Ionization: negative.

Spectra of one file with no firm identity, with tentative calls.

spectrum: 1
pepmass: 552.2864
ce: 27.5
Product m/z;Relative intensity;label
59.013;3;
61.987;2;
78.958;28;
152.995;4;
168.042;6;
224.069;11;
242.079;3;
253.217;2;
277.217;100;C18H29O2-
278.221;10;
502.294;79;
503.297;12;
$$$$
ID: A weak lead: LPC 18:3, C26H48NO7P, [M+Cl]-. Confidence 0.60.

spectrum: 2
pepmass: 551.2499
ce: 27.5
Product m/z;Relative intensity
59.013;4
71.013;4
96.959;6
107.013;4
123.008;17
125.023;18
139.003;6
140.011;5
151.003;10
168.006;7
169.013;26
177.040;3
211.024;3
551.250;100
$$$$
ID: Ion formula probably C28H39O11-. The call may need more than this one scan.

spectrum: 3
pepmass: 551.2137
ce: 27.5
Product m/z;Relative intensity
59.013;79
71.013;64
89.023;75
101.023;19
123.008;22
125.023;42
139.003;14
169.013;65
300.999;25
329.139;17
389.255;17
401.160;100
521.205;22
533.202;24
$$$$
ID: Formula candidates: C28H31N4O8- (score 0.15, explains 92%).

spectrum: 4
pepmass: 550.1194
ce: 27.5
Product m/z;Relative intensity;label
125.023;77;
151.003;18;
163.003;30;
169.014;20;C7H5O5-
236.056;20;C11H10NO5-
262.035;88;C12H8NO6-
326.064;35;C14H14O9-•
341.088;15;C15H17O9-
388.068;24;C18H14NO9- loss of C6H10O5
492.090;16;C22H20O13-•
509.093;16;C22H21O14- loss of C2H3N
518.094;15;C23H20NO13- loss of CH4O
532.110;21;C24H22NO13- loss of H2O
550.120;100;C24H24NO14- precursor
$$$$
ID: Ion formula probably C24H24NO14-. Confidence 0.80.

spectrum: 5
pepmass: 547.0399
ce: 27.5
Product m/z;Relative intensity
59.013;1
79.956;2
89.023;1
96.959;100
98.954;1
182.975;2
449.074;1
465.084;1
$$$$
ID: Reads as inorganic or metal-containing ion. Confidence 0.65.

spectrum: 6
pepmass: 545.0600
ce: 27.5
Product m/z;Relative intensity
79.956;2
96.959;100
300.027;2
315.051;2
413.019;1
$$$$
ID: Reads as inorganic or metal-containing ion. Confidence 0.80.

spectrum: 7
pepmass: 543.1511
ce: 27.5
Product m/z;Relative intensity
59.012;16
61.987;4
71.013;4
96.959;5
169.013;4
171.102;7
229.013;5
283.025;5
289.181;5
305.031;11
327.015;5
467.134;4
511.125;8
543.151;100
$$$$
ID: Losses from the precursor: CH4O to 511.125.

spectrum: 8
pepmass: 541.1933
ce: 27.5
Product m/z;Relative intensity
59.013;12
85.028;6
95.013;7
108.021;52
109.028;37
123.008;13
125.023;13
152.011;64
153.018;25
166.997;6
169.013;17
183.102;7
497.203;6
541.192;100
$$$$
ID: Formula candidates: C26H29N4O9- (score 0.29, explains 91%). Fragments with one fitting formula: 108.021 C4H2N3O-.

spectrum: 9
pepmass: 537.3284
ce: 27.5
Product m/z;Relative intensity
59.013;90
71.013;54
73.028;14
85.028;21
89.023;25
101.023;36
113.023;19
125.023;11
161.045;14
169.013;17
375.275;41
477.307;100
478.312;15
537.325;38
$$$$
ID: Formula candidates: C27H45N4O7- (score 0.16, explains 90%). Losses from the precursor: C2H4O2 to 477.307, C6H10O5 to 375.275.

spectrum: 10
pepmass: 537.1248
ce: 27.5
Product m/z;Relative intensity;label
107.013;19;
123.008;24;
125.023;87;
149.023;18;
164.047;14;C9H8O3-•
168.005;18;C7H4O5-•
169.013;100;C7H5O5-
193.014;15;C9H5O5-
211.024;80;C9H7O6-
223.061;18;C11H11O5-
277.035;11;C13H9O7-
347.004;24;
491.192;21;
537.126;78;C24H25O14- precursor
$$$$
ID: Likely formula C24H26O14 ([M-H]-, ion C24H25O14-). Confidence 0.78.
Chance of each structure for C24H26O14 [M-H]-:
- COc1cc(C=CC(=O)OC2OC(COC(=O)c3cc(O)c(O)c(O)c3)C(O)C(O)C2O)cc(OC)c1O: 0.15
- COC1OC2COC(C)(C)OC2C(OC(=O)c2cc(O)c(O)c(O)c2)C1OC(=O)c1cc(O)c(O)c(O)c1: 0.03
- other: 0.82

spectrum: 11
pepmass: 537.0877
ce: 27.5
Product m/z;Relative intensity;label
59.012;4;
60.992;15;
71.012;3;
88.987;100;
151.003;6;
169.013;4;
178.998;5;
255.030;9;
271.025;16;
300.027;43;C15H8O7-•
301.035;33;C15H9O7-
302.039;3;
447.093;61;C21H19O11- loss of C2H2O4
448.097;7;
$$$$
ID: Ion formula probably C23H21O15-. Class: Flavonoids. Confidence 0.79.

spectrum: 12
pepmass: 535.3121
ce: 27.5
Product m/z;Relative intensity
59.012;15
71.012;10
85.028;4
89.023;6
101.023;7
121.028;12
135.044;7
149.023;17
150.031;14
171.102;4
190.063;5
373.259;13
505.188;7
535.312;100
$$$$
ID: Losses from the precursor: C6H10O5 to 373.259. Fragments with one fitting formula: 150.031 C6H4N3O2-.

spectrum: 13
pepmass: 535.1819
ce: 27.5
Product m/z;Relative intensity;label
121.028;23;
125.023;30;
147.044;41;
169.013;40;C7H5O5-
268.074;28;C16H12O4-•
269.082;24;C16H13O4-
283.097;38;C17H15O4-
300.999;22;
329.139;90;C19H21O5-
340.095;24;C19H16O6-•
343.118;100;C19H19O6- loss of C7H12O6
355.119;63;C20H19O6- loss of C6H12O6
373.129;39;C20H21O7- loss of C6H10O5
535.183;50;C26H31O12- precursor
$$$$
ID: Likely formula C26H32O12 ([M-H]-, ion C26H31O12-). Confidence 0.76.

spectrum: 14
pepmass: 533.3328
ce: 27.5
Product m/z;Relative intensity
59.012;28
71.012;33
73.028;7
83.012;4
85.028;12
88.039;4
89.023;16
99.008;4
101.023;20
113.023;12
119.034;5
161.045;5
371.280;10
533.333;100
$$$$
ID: Formula candidates: C28H45N4O6- (score 0.09, explains 94%). Losses from the precursor: C6H10O5 to 371.280.

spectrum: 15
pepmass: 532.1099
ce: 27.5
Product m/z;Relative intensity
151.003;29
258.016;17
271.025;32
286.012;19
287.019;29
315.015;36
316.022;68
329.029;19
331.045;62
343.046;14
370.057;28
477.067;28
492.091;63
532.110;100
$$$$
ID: Formula candidates: C16H28N3O13P2- (score 0.87, explains 100%). Under C16H28N3O13P2-: assigned ions: 477.067 C13H23N2O13P2-, 370.057 C10H18N3O8P2-, 343.046 C9H17N2O8P2-, 331.045 C8H17N2O8P2-, 286.012 C10H9NO7P-. Losses from the precursor: C6H10O5 to 370.057.

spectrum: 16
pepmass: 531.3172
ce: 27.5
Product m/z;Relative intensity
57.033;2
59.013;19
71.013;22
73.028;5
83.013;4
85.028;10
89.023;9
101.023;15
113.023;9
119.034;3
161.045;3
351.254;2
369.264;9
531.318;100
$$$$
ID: Losses from the precursor: C6H10O5 to 369.264, C6H12O6 to 351.254.

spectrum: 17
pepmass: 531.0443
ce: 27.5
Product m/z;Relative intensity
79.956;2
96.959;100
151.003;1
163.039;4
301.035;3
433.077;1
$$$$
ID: Reads as inorganic or metal-containing ion. Confidence 0.80.

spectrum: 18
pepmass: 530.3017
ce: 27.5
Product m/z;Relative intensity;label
78.958;19;
96.959;1;
152.995;4;
168.042;3;
224.069;8;
242.080;2;
255.233;100;C16H31O2-
256.236;10;
480.309;63;
481.313;9;
$$$$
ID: Probably LPC 16:0, C24H50NO7P, as [M+Cl]-. Confidence 0.85.

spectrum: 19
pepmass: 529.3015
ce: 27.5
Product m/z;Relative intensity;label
59.013;8;
71.012;6;
89.023;5;
101.023;6;
113.023;3;
119.034;1;
161.045;3;
195.138;9;C12H19O2-
223.134;7;C13H19O3-
253.093;30;C9H17O8-
275.201;6;C18H27O2-
293.212;100;C18H29O3-
294.215;9;
447.134;2;
$$$$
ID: A weak lead: MGMG 18:3;O, C27H46O10, [M-H]-. Confidence 0.59.

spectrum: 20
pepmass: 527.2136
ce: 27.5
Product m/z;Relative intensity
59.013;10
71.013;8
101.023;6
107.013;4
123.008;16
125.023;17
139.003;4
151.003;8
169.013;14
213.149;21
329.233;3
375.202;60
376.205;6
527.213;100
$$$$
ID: Formula candidates: C26H31N4O8- (score 0.12, explains 97%).

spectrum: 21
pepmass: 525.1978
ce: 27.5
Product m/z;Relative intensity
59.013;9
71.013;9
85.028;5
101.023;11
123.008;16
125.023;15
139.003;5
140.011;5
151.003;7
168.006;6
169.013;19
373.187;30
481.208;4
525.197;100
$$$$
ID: Formula candidates: C26H29N4O8- (score 0.08, explains 97%). Losses from the precursor: CO2 to 481.208.

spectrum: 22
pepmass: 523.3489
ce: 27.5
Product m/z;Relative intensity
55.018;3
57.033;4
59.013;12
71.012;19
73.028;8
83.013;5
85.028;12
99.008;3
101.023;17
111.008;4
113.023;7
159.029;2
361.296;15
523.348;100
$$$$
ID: Formula candidates: C27H47N4O6- (score 0.09, explains 94%). Losses from the precursor: C6H10O5 to 361.296.

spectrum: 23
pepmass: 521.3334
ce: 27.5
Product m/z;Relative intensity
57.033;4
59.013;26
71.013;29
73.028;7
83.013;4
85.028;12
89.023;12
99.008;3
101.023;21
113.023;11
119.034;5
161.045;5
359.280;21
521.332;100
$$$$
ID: Formula candidates: C27H45N4O6- (score 0.11, explains 97%). Losses from the precursor: C6H10O5 to 359.280.

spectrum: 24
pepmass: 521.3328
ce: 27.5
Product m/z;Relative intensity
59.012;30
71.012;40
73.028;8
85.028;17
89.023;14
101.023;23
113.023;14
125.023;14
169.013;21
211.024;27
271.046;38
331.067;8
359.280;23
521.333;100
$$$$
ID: Likely formula C26H50O10 ([M-H]-, ion C26H49O10-).

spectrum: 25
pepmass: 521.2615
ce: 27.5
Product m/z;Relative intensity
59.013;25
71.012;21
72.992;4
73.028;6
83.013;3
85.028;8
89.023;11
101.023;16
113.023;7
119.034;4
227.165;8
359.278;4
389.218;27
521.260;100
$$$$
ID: Ion formula probably C24H41O12-. The call may need more than this one scan.

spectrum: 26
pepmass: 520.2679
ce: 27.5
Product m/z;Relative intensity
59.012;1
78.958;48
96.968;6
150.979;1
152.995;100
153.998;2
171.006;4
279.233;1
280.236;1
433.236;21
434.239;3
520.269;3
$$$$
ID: Ion formula probably C24H43NO9P-. The call may need more than this one scan.

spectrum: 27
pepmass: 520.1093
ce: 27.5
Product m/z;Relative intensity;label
108.081;22;
125.023;30;
151.002;19;
152.071;19;C8H10NO2-
169.013;24;C7H5O5-
177.019;43;C9H5O4-
204.030;34;C10H6NO4-
230.009;28;
299.019;21;
340.045;28;C17H10NO7- loss of C6H12O6
384.093;19;C16H18NO10- loss of C7H4O3
394.078;33;C17H16NO10- loss of C6H6O3
502.099;34;C23H20NO12- loss of H2O
520.109;100;C23H22NO13- precursor
$$$$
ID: Likely formula C23H23NO13 ([M-H]-, ion C23H22NO13-). Confidence 0.77.

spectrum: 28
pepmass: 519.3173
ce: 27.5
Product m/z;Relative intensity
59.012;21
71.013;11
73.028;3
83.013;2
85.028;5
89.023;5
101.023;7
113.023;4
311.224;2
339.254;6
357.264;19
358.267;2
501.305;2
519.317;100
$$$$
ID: Losses from the precursor: C6H10O5 to 357.264, C6H12O6 to 339.254.

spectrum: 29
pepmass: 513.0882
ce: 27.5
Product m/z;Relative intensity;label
69.904;2;
173.023;2;
185.023;3;
201.019;3;
229.013;5;
245.008;2;
257.008;3;
275.020;6;C13H7O7-
283.996;4;
299.990;3;
300.999;100;
302.002;8;
481.062;5;C20H17O14- loss of CH4O
513.086;4;C21H21O15- precursor
$$$$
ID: Likely formula C21H22O15 ([M-H]-, ion C21H21O15-). Confidence 0.81.
